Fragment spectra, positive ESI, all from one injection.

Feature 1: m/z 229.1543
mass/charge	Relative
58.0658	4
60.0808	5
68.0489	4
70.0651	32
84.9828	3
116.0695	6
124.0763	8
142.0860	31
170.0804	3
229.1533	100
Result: [M]+ of C11H21N2O3; best candidate, uncertain: Tmap, CC(C(=O)N1CCCC1C(=O)[O-])[N+](C)(C)C. Eluted at 1152 s.
Candidates for C11H20N2O3 [M]+, with the chance of each: Tmap, CC(C(=O)N1CCCC1C(=O)[O-])[N+](C)(C)C 69%; something else 31%
Assigned peaks: 58.0658: C3H8N+ loss of C8H13NO3; 60.0808: C3H10N+ loss of C8H11NO3; 68.0489: C4H6N+ loss of C7H15NO3; 70.0651: C4H8N+ loss of C7H13NO3; 116.0695: C5H10NO2+ loss of C6H11NO; 124.0763: C7H10NO+ loss of C4H11NO2; 142.0860: C7H12NO2+ loss of C4H9NO; 170.0804: C8H12NO3+ loss of C3H9N; 229.1533: precursor

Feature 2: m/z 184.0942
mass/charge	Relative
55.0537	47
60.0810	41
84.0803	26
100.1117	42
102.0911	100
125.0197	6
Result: Ion C7H15NNaO3+, likely [M+Na]+ of C7H15NO3; structure open. Class: Organonitrogen compounds. Another ion of the same compound would help confirm this. Eluted at 1144 s.
Assigned peaks: 55.0537: C4H7+ loss of C3H8NNaO3; 60.0810: C3H10N+ loss of C4H5NaO3; 84.0803: C5H10N+ loss of C2H5NaO3; 100.1117: C6H14N+ loss of CHNaO3; 102.0911: C5H12NO+ loss of C2H3NaO2; 125.0197: C4H6NaO3+ loss of C3H9N

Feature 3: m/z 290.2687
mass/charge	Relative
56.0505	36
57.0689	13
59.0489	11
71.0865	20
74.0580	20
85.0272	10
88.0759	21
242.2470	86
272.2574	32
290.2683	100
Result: [M+H]+ of C16H35NO3; a weak lead is N,N-bis(2-hydroxyethyl)dodecan-1-amine oxide, CCCCCCCCCCCC[N+]([O-])(CCO)CCO or something close to it. Class: Organonitrogen compounds. Eluted at 1160 s.
Candidates for C16H35NO3 [M+H]+, with the chance of each: N,N-bis(2-hydroxyethyl)dodecan-1-amine oxide, CCCCCCCCCCCC[N+]([O-])(CCO)CCO 58%; something else 42%
Assigned peaks: 56.0505: C3H6N+; 57.0689: C4H9+; 59.0489: C3H7O+; 88.0759: C4H10NO+; 242.2470: C15H32NO+ loss of CH4O2; 272.2574: C16H34NO2+ loss of H2O; 290.2683: precursor

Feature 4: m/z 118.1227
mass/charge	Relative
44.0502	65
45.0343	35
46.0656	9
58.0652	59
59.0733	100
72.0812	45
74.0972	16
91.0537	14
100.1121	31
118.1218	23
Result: Likely N,N-Diethylethanolamine, CCN(CC)CCO (C6H15NO, [M+H]+). Eluted at 1148 s.
Candidates for C6H15NO [M+H]+, with the chance of each: N,N-Diethylethanolamine, CCN(CC)CCO 80%; something else 20%
Assigned peaks: 44.0502: C2H6N+ loss of C4H10O; 45.0343: C2H5O+ loss of C4H11N; 46.0656: C2H8N+ loss of C4H8O; 58.0652: C3H8N+ loss of C3H8O; 72.0812: C4H10N+ loss of C2H6O; 74.0972: C4H12N+ loss of C2H4O; 100.1121: C6H14N+ loss of H2O; 118.1218: precursor

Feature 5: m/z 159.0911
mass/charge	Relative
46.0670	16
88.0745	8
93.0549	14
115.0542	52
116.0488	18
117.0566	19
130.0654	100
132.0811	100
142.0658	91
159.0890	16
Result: Ion C10H11N2+, likely [M+H]+ of C10H10N2; structure open. Eluted at 1181 s.
Candidates for C10H10N2 [M+H]+, with the chance of each: 1,2,3,4-tetrahydropyrrolo[2,3-b]indole, c1ccc2c3c([nH]c2c1)NCC3 14%; something else 86%
Assigned peaks: 115.0542: C9H7+ loss of CH4N2; 116.0488: C8H6N+ loss of C2H5N; 117.0566: C8H7N+•; 130.0654: C9H8N+ loss of CH3N; 132.0811: C9H10N+ loss of HCN; 142.0658: C10H8N+ loss of NH3

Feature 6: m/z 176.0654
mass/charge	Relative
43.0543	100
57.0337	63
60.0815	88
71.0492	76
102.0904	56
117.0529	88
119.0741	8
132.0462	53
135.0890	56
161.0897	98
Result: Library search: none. No confident formula. Eluted at 1174 s.

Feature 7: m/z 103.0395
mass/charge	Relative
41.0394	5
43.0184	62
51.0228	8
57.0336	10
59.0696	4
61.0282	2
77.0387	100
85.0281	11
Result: The ion is C4H7O3+. Some main peaks are unassigned, so the spectrum may be mixed. Eluted at 1161 s.

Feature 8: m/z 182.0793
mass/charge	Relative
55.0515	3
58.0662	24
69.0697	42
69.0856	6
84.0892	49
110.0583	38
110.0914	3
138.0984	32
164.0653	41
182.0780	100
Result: The ion is C7H13NNaO3+. Another ion of the same compound would help confirm this. Eluted at 1146 s.

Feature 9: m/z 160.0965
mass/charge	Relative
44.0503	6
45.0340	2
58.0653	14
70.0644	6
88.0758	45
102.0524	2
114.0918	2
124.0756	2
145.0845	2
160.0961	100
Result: [M+H]+ of C7H13NO3; best candidate, uncertain: Betonicine, C[N+]1(C)CC(O)CC1C(=O)[O-]. Eluted at 1170 s.
Candidates for C7H13NO3 [M+H]+, with the chance of each: Betonicine, C[N+]1(C)CC(O)CC1C(=O)[O-] 67%; something else 33%
Assigned peaks: 44.0503: C2H6N+ loss of C5H8O3; 45.0340: C2H5O+ loss of C5H9NO2; 58.0653: C3H8N+ loss of C4H6O3; 70.0644: C4H8N+ loss of C3H6O3; 88.0758: C4H10NO+ loss of C3H4O2; 124.0756: C7H10NO+ loss of 2 H2O; 160.0961: precursor

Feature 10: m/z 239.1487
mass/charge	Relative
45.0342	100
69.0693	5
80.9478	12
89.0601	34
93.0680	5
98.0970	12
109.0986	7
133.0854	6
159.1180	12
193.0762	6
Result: Likely pentaethylene glycol, OCCOCCOCCOCCOCCO (C10H22O6, [M+H]+). A better scan would help confirm this. Eluted at 1164 s.
Candidates for C10H22O6 [M+H]+, with the chance of each: pentaethylene glycol, OCCOCCOCCOCCOCCO 72%; something else 28%
Assigned peaks: 45.0342: C2H5O+ loss of C8H18O5; 69.0693: C5H9+ loss of C5H14O6; 89.0601: C4H9O2+ from *CCOCCO; 133.0854: C6H13O3+ from *CCOCCOCCO

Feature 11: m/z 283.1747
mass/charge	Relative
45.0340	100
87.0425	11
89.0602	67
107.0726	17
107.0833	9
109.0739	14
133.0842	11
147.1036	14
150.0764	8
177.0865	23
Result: [M+H]+ of C12H26O7; best candidate, uncertain: Hexaethylene glycol, OCCOCCOCCOCCOCCOCCO. A better scan would help confirm this. Eluted at 1165 s.
Candidates for C12H26O7 [M+H]+, with the chance of each: Hexaethylene glycol, OCCOCCOCCOCCOCCOCCO 67%; something else 33%
Assigned peaks: 45.0340: C2H5O+; 89.0602: C4H9O2+ loss of C8H18O5

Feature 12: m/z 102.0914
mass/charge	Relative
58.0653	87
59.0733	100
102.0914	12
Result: Likely Glycine betaine aldehyde, C[N+](C)(C)CC=O or a close isomer (C5H12NO, [M]+). Eluted at 1155 s.
Candidates for C5H12NO [M]+, with the chance of each: Glycine betaine aldehyde, C[N+](C)(C)CC=O 47%; something else 53%
Assigned peaks: 58.0653: C3H8N+ loss of C2H4O; 102.0914: precursor

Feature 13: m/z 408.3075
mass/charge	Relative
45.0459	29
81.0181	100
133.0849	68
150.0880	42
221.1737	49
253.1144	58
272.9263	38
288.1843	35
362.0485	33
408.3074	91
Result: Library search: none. No confident formula. Eluted at 1147 s.

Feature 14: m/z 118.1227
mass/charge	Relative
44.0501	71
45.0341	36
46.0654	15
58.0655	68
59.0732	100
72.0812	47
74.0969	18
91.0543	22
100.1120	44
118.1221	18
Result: Likely N,N-Diethylethanolamine, CCN(CC)CCO (C6H15NO, [M+H]+). Eluted at 1182 s.
Candidates for C6H15NO [M+H]+, with the chance of each: N,N-Diethylethanolamine, CCN(CC)CCO 80%; something else 20%
Assigned peaks: 44.0501: C2H6N+ loss of C4H10O; 45.0341: C2H5O+ loss of C4H11N; 46.0654: C2H8N+ loss of C4H8O; 58.0655: C3H8N+ loss of C3H8O; 72.0812: C4H10N+ loss of C2H6O; 74.0969: C4H12N+ loss of C2H4O; 100.1120: C6H14N+ loss of H2O; 118.1221: precursor

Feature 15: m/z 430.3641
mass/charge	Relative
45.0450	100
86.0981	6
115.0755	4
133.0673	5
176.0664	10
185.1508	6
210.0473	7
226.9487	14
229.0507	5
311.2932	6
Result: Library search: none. Tentative formulas, best first: C23H48N3O4+ 0.31. Eluted at 1156 s.

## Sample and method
Organism: Homo sapiens
Acquired on: 6545 Q-TOF LC/MS
This injection: dose: 8 uL injection
Title: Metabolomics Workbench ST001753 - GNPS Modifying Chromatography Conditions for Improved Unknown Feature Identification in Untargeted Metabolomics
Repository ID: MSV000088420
